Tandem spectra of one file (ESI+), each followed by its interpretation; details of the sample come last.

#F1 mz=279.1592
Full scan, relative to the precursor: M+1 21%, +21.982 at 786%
149.024/1.000 <C8H5O3+>
57.070/0.048 <C4H9+>
Call: [M+H]+ of C16H22O4; a weak lead is Dibutyl phthalate, CCCCOC(=O)c1ccccc1C(=O)OCCCC or something close to it. Class: Benzene and substituted derivatives. Confidence 0.51. It comes off at 862 s. Energy setting: 32.
Possible structures for C16H22O4 [M+H]+ (probability): Dibutyl phthalate, CCCCOC(=O)c1ccccc1C(=O)OCCCC 51%; Diisobutyl phthalate, CC(C)COC(=O)c1ccccc1C(=O)OCC(C)C 7%; MEHP, CCCCC(CC)COC(=O)c1ccccc1C(=O)O 5%; other 37%

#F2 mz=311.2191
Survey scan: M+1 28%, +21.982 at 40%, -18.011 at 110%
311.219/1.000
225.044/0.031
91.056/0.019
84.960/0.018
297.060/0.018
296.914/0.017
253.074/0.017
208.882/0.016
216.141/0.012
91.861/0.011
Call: Tentative composition C16H32NaO4+. This scan alone may not settle the call. It comes off at 860 s. Energy setting: 32.

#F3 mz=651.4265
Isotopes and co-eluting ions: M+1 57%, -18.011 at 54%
299.201/1.000 <C20H27O2+>
317.211/0.594 <C20H29O3+>
633.412/0.338
615.406/0.332 <C40H55O5+ (loss of 2 H2O)>
597.401/0.188
281.188/0.179
215.143/0.112 <C15H19O+>
105.070/0.110 <C8H9+>
185.096/0.101 <C13H13O+>
173.097/0.101 <C12H13O+>
203.144/0.086 <C14H19O+>
335.223/0.085 <C20H31O4+>
579.386/0.083
315.197/0.081
161.132/0.076 <C12H17+>
207.119/0.067
81.070/0.065 <C6H9+>
95.085/0.063 <C7H11+>
133.065/0.062 <C9H9O+>
151.112/0.062 <C10H15O+>
167.088/0.062
201.129/0.062
145.103/0.060
155.088/0.059
91.054/0.058 <C7H7+>
143.087/0.054
129.069/0.054
147.081/0.053 <C10H11O+>
159.081/0.051 <C11H11O+>
197.133/0.049 <C15H17+>
263.182/0.049
183.117/0.048 <C14H15+>
131.086/0.048 <C10H11+>
495.341/0.048
145.064/0.046
297.182/0.046
Call: Tentative composition C40H59O7+. Confidence 0.50. It comes off at 862 s. Energy setting: 32.

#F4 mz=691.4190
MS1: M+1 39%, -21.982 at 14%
691.418/1.000 <precursor>
673.409/0.220 <C40H58NaO7+ (loss of H2O)>
573.319/0.036 <C34H46NaO6+>
357.208/0.027
655.398/0.026
469.289/0.014
546.330/0.013
105.022/0.010
80.948/0.010
Call: C40H60NaO8+; most likely C40H60O8 as [M+Na]+. No structure assigned. Confidence 0.70. It comes off at 862 s. Energy setting: 32.

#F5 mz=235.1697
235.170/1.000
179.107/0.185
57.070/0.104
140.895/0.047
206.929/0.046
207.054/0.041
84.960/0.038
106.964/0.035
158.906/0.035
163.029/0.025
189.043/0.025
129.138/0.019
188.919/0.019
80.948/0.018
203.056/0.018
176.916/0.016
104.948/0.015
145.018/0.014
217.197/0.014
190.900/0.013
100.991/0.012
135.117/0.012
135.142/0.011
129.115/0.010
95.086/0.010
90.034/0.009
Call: Tentative composition C15H23O2+. The spectrum may be mixed. It comes off at 861 s. Energy setting: 32.

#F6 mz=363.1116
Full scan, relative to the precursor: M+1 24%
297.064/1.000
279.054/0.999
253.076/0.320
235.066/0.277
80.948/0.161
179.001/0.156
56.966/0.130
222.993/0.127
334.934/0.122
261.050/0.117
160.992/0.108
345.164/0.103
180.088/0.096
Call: Likely metal adduct ion. Confidence 0.61. It comes off at 859 s. Energy setting: 32.

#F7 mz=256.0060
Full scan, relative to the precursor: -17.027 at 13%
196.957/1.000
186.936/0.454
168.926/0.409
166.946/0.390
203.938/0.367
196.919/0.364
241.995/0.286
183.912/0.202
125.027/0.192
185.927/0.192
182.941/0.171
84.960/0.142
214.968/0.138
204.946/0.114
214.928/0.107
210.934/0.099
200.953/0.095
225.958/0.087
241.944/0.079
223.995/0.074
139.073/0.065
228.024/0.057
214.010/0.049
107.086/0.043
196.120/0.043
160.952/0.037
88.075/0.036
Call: Likely inorganic or metal-containing ion. Confidence 0.80. It comes off at 862 s. Energy setting: 32.

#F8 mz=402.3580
283.263/1.000 <C18H35O2+>
91.054/0.831 <C7H7+>
402.356/0.363 <precursor>
90.091/0.125 <C4H12NO+>
80.948/0.047
113.961/0.047
66.945/0.045
Call: Ion formula C23H48NO4+; adduct and structure open. This scan alone may not settle the call. Confidence 0.95. It comes off at 859 s. Energy setting: 32.
Possible structures (probability): 2-hexadecanoyloxyethyl-bis(2-hydroxyethyl)-methylazanium, CCCCCCCCCCCCCCCC(=O)OCC[N+](C)(CCO)CCO as [M]+ 36%; 2-(2-prop-2-enoxyethoxy)ethyl hexadecanoate, C=CCOCCOCCOC(=O)CCCCCCCCCCCCCCC as [M+NH4]+ 4%; 2-[2-[2-(methylamino)ethoxy]ethoxy]ethyl hexadecanoate, CCCCCCCCCCCCCCCC(=O)OCCOCCOCCNC as [M+H]+ 4%; other 56%

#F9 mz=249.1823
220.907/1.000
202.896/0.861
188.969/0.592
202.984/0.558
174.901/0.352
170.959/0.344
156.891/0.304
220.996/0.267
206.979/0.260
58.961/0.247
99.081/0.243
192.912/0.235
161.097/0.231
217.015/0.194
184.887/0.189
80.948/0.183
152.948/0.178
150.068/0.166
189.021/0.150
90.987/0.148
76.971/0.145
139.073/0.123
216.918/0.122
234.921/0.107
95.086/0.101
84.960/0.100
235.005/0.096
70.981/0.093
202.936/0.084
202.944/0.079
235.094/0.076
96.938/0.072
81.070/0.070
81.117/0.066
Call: Likely inorganic or metal-containing ion. Confidence 0.80. The spectrum may be mixed. It comes off at 862 s. Energy setting: 32.

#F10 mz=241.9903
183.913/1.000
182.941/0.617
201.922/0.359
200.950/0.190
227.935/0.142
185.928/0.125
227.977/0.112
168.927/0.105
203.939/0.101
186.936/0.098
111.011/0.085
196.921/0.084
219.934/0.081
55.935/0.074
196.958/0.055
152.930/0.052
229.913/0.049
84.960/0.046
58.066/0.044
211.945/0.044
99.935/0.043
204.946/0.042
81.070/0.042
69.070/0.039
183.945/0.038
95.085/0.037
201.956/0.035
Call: Likely inorganic or metal-containing ion. Confidence 0.80. The spectrum may be mixed. It comes off at 861 s. Energy setting: 32.

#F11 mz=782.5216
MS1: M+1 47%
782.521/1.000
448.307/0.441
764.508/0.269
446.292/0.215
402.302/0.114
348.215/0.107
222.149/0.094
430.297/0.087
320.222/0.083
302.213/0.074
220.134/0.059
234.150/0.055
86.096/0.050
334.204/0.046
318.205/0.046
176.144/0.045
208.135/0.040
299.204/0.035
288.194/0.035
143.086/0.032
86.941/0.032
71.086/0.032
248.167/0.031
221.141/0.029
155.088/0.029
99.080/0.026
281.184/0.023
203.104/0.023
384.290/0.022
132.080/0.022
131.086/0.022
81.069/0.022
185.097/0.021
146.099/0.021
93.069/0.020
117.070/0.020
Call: By mass alone: 143.086 C11H11+, 99.080 C6H11O+, 86.096 C5H12N+, 71.086 C5H11+. It comes off at 860 s. Energy setting: 32.

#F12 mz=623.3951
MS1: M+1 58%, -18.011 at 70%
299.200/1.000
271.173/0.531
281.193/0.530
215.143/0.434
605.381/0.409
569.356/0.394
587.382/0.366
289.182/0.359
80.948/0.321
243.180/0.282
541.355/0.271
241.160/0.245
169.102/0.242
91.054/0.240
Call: Tentative composition C38H55O7+. It comes off at 860 s. Energy setting: 32.

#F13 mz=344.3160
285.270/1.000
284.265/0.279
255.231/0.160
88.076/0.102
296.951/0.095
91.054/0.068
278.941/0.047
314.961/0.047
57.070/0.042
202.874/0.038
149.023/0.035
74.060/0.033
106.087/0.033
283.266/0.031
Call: Ion formula C20H42NO3+; adduct and structure open. This scan alone may not settle the call. The spectrum may be mixed. It comes off at 861 s. Energy setting: 32.

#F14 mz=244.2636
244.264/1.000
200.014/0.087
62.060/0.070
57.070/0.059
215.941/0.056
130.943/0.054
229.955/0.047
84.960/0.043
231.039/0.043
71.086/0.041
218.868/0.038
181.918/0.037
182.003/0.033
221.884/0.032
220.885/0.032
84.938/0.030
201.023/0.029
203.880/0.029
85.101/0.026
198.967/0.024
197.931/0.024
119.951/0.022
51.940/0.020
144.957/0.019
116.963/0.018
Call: C15H34NO+; most likely C15H33NO as [M+H]+. No structure assigned. The spectrum may be mixed. It comes off at 863 s. Energy setting: 32.

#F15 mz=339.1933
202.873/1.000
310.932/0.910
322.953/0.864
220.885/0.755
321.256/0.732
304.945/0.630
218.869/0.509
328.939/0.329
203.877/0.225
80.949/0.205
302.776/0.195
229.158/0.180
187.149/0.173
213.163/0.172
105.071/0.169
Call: Ion formula C20H28NaO3+; adduct and structure open. Another ion of the same compound would help confirm this. The spectrum may be mixed. It comes off at 860 s. Energy setting: 32.

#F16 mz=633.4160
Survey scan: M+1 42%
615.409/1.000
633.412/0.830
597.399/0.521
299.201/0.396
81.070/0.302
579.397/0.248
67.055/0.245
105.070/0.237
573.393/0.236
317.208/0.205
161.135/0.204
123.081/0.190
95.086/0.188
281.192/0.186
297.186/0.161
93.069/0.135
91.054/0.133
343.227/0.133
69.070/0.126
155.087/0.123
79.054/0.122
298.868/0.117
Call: By mass alone: 123.081 C8H11O+, 105.070 C8H9+, 95.086 C7H11+, 93.069 C7H9+, 91.054 C7H7+, 81.070 C6H9+, 79.054 C6H7+, 69.070 C5H9+, 67.055 C5H7+. It comes off at 861 s. Energy setting: 32.

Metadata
Organism or sample type: Homo sapiens
Mass spectrometer: Thermo Q Exactive HF-X Orbitrap
Clinical group: low semen quality
Birth outcome: Live birth
Material: seminal plasma
Sample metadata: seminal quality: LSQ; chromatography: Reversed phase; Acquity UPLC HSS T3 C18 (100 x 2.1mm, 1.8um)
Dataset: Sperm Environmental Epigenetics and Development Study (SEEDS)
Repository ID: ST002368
